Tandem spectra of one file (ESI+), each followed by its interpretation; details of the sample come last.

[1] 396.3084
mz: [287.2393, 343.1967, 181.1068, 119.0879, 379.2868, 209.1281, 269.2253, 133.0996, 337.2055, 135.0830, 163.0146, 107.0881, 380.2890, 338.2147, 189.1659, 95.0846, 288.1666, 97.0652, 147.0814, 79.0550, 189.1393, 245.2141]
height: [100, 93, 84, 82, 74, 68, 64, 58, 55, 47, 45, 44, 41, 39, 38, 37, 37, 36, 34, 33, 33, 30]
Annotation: Tentative composition C21H43NNaO4+. This ion alone may not settle the call. Eluted at 9.6 min.

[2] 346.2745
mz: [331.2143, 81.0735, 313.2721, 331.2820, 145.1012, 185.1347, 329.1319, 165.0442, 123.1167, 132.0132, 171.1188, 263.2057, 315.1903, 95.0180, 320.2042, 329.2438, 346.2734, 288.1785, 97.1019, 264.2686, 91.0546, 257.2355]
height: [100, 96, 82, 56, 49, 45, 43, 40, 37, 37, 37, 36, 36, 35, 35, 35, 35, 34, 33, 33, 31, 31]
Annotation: Tentative composition C22H36NO2+. Much of the strong signal is not assigned to this ion. Eluted at 10.1 min.

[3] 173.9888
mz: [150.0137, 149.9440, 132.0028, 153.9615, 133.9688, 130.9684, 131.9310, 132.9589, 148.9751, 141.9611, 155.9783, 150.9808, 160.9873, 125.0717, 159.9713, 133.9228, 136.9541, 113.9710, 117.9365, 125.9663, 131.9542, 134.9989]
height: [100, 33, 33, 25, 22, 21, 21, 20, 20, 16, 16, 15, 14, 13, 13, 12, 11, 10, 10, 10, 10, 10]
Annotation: Likely inorganic or metal-containing ion. Eluted at 14.0 min.

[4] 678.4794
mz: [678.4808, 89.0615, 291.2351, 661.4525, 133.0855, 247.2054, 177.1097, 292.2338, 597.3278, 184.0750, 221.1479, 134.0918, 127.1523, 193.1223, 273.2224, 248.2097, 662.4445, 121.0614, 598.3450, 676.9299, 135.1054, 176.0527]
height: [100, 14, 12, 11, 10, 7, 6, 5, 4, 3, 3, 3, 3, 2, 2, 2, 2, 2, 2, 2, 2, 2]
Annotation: Ion C35H68NO11+, likely [M+NH4]+ of C35H64O11; structure open. Eluted at 8.9 min.

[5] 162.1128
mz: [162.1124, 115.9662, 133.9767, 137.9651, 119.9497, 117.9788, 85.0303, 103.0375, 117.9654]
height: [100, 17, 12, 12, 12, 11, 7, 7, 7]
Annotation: Tentative composition C7H16NO3+. Eluted at 12.4 min.

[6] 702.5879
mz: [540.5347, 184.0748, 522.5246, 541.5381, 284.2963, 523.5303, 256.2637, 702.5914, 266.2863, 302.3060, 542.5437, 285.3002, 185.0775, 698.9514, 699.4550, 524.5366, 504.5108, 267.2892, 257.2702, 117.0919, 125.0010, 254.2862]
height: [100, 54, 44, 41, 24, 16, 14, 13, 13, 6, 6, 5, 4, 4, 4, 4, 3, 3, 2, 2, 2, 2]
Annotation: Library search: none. Formula: undetermined. Precursor loses C6H10O5 to 540.5347, C6H12O6 to 522.5246. Eluted at 12.9 min.

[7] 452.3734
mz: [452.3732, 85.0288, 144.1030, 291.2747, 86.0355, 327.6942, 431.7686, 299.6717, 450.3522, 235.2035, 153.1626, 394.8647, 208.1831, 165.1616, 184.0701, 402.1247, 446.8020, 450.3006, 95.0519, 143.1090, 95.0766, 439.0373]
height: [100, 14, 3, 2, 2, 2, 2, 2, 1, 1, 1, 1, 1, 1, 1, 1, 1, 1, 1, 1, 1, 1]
assignment: ["C27H50NO4+ precursor", "C4H5O2+", "C7H14NO2+", null, null, null, null, null, null, null, null, null, null, null, null, null, null, null, null, null, null, null]
Annotation: Tentative composition C27H50NO4+. Likely class: Fatty Acyls. Eluted at 9.0 min.

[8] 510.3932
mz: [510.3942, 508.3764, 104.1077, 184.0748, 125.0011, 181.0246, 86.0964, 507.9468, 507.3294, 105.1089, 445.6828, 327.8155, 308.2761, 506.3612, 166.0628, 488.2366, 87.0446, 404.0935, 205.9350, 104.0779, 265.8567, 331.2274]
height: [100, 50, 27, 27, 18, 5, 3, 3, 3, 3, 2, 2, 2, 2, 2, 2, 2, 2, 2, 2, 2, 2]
assignment: ["C26H57NO6P+ precursor", null, "C5H14NO+", "C5H15NO4P+", "C2H6O4P+", null, "C5H12N+", null, null, null, null, null, null, null, null, null, null, null, null, null, null, null]
Annotation: Composition C26H57NO6P+; not identified further. Likely class: Glycerophospholipids. Eluted at 9.3 min.

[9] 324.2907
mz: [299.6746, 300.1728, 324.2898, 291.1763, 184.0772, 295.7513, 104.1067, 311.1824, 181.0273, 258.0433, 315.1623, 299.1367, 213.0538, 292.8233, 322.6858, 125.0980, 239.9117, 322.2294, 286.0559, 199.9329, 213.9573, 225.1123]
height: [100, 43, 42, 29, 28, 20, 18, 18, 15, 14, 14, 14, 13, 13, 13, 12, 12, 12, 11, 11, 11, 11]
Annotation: Tentative composition C20H38NO2+. Much of the strong signal is not assigned to this ion. Eluted at 9.1 min.

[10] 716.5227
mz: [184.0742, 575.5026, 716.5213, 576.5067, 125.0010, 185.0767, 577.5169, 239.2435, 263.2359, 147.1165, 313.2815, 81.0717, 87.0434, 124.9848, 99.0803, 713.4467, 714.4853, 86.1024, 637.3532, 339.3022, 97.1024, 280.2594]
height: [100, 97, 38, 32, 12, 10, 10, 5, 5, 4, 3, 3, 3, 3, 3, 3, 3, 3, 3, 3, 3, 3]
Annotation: Composition C39H75NO8P+; not identified further. A better scan would help confirm this. Eluted at 11.3 min.

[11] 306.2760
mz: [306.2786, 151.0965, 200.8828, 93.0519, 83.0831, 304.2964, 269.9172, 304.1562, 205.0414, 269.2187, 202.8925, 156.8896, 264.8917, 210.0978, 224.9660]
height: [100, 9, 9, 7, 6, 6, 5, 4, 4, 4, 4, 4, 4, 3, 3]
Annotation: Tentative composition C18H37NNaO+. This ion alone may not settle the call. Eluted at 10.8 min.

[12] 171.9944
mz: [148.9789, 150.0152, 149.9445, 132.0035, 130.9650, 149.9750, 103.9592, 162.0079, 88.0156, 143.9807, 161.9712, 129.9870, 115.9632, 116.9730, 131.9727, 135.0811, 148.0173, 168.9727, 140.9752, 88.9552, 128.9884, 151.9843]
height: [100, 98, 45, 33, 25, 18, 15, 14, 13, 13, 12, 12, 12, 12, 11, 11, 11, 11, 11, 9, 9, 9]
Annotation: Likely inorganic or metal-containing ion. Eluted at 14.0 min.

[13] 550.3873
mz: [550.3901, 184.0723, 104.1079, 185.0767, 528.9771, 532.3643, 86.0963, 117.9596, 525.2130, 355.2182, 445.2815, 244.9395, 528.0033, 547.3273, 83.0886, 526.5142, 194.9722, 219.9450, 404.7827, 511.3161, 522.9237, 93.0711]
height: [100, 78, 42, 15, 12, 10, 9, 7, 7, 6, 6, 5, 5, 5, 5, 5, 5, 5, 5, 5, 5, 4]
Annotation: Composition C28H57NO7P+; not identified further. Eluted at 9.2 min.

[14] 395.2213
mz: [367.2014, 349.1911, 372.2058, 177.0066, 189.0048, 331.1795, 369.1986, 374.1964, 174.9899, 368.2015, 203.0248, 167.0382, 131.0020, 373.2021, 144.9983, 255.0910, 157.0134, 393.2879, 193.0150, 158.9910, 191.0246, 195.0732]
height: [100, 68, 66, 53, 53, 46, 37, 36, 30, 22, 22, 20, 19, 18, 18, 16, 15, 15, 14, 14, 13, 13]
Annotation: Probably not a sample metabolite as such: iron adduct ion, FeC17H38N3O2Na+. Eluted at 10.6 min.

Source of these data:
Organism or sample type: Mus musculus
Instrument: Bruker impact HD (Q-TOF)
Time: embryonic day 17.5
Material: placenta
Project: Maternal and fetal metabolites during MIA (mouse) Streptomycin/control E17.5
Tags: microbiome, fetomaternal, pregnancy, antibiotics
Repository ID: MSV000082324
